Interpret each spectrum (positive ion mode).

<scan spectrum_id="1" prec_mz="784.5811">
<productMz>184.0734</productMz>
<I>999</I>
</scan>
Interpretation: C44H83NO8P+; most likely C44H82NO8P as [M+H]+. No structure assigned. Likely class: Glycerophospholipids. Elutes at 4.4 min. Collision energy 20.

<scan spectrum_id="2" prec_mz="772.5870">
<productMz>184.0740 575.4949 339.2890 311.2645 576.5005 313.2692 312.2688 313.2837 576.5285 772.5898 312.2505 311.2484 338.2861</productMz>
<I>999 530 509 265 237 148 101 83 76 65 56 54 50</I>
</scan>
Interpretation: Fragments: 339.2890 C21H39O3+, 338.2861 C24H36N+, 312.2505 C18H34NO3+. Tentative composition C43H83NO8P+. Elutes at 4.4 min. Collision energy 20.

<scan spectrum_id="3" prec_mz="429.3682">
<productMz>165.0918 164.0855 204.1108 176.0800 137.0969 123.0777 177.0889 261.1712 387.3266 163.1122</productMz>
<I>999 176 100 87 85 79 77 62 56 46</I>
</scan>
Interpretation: Tentative composition C29H49O2+. Elutes at 4.4 min. Collision energy 20.

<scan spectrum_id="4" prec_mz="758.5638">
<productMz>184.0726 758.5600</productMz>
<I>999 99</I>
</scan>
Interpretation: Likely the lipid PC 34:2 (C42H80NO8P, [M+H]+). A better scan would help confirm this. Elutes at 4.4 min. Collision energy 20.

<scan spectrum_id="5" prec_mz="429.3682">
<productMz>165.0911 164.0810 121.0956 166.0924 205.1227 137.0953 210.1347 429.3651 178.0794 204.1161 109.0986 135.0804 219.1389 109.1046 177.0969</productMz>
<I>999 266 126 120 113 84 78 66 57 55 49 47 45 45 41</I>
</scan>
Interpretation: Tentative composition C29H49O2+. Elutes at 4.4 min. Collision energy 20.

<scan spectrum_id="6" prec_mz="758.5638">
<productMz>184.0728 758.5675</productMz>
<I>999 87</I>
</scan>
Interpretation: C42H81NO8P+; most likely C42H80NO8P as [M+H]+. No structure assigned. Elutes at 4.4 min. Collision energy 20.

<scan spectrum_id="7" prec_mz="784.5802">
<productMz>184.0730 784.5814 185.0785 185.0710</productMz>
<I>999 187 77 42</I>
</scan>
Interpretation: C44H83NO8P+; most likely C44H82NO8P as [M+H]+. No structure assigned. Elutes at 4.4 min. Collision energy 20.

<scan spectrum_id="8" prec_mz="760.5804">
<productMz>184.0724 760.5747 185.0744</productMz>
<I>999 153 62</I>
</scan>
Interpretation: C42H83NO8P+; most likely C42H82NO8P as [M+H]+. No structure assigned. Likely class: Glycerophospholipids. A better scan would help confirm this. Elutes at 4.4 min. Collision energy 20.

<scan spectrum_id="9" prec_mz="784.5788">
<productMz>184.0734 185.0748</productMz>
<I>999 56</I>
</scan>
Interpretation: C44H83NO8P+; most likely C44H82NO8P as [M+H]+. No structure assigned. Elutes at 4.5 min. Collision energy 20.

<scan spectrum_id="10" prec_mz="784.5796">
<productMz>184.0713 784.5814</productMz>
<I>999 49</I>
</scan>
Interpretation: C44H83NO8P+; most likely C44H82NO8P as [M+H]+. No structure assigned. Elutes at 4.5 min. Collision energy 20.

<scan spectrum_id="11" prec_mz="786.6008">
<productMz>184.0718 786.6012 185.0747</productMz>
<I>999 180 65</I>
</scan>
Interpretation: Tentative composition C44H85NO8P+. Likely class: Glycerophospholipids. Elutes at 4.5 min. Collision energy 20.

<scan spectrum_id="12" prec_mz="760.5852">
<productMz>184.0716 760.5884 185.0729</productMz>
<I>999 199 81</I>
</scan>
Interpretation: C42H83NO8P+; most likely C42H82NO8P as [M+H]+. No structure assigned. Likely class: Glycerophospholipids. Elutes at 4.5 min. Collision energy 20.

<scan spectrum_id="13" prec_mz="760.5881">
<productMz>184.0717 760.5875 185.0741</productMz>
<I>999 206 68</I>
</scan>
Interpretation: Likely the lipid PC 34:1 (C42H82NO8P, [M+H]+). A better scan would help confirm this. Elutes at 4.5 min. Collision energy 20.

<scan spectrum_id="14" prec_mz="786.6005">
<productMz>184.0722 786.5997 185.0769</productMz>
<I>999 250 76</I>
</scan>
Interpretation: Tentative composition C44H85NO8P+. Likely class: Glycerophospholipids. A better scan would help confirm this. Elutes at 4.5 min. Collision energy 20.

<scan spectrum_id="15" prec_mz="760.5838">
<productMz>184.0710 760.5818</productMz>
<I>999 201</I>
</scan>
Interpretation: Tentative composition C42H83NO8P+. Likely class: Glycerophospholipids. Elutes at 4.5 min. Collision energy 20.

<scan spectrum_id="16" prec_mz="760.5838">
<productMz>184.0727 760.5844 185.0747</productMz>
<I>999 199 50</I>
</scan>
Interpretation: Likely the lipid PC 34:1 (C42H82NO8P, [M+H]+). Elutes at 4.5 min. Collision energy 20.

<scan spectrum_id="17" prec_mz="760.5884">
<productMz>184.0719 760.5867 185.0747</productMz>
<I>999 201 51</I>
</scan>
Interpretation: Likely the lipid PC 34:1 (C42H82NO8P, [M+H]+). A better scan would help confirm this. Elutes at 4.6 min. Collision energy 20.

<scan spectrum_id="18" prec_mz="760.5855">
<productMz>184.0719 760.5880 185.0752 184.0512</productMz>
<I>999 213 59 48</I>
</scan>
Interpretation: Likely the lipid PC 34:1 (C42H82NO8P, [M+H]+). Elutes at 4.6 min. Collision energy 20.

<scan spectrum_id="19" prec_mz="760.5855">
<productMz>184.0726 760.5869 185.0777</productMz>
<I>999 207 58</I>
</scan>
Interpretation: C42H83NO8P+; most likely C42H82NO8P as [M+H]+. No structure assigned. Likely class: Glycerophospholipids. Elutes at 4.6 min. Collision energy 20.

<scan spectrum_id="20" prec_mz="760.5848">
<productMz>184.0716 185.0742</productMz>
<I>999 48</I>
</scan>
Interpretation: Likely the lipid PC 34:1 (C42H82NO8P, [M+H]+). Elutes at 4.6 min. Collision energy 20.

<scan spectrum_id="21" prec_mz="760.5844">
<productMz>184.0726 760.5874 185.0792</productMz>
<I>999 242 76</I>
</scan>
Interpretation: Likely the lipid PC 34:1 (C42H82NO8P, [M+H]+). A better scan would help confirm this. Elutes at 4.6 min. Collision energy 20.

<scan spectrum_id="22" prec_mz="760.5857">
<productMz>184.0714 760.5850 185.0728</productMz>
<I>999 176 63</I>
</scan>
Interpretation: C42H83NO8P+; most likely C42H82NO8P as [M+H]+. No structure assigned. Likely class: Glycerophospholipids. Elutes at 4.6 min. Collision energy 20.

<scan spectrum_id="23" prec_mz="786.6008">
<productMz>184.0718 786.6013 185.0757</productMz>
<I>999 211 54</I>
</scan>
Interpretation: Tentative composition C44H85NO8P+. Likely class: Glycerophospholipids. Elutes at 4.6 min. Collision energy 20.

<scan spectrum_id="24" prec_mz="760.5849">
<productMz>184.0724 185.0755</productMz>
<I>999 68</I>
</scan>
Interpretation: C42H83NO8P+; most likely C42H82NO8P as [M+H]+. No structure assigned. Likely class: Glycerophospholipids. Elutes at 4.6 min. Collision energy 20.

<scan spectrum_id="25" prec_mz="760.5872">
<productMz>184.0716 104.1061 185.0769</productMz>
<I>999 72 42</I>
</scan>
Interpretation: Assigned ions: 184.0716 C5H15NO4P+, 104.1061 C5H14NO+. Likely the lipid PC 34:1 (C42H82NO8P, [M+H]+). Elutes at 4.6 min. Collision energy 20.

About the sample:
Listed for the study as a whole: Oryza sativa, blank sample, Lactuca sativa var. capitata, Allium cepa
Acquired on: Waters Xevo G2 Q-Tof
Sample metadata: tissue: pericarp; organism: Diospyros kaki
Data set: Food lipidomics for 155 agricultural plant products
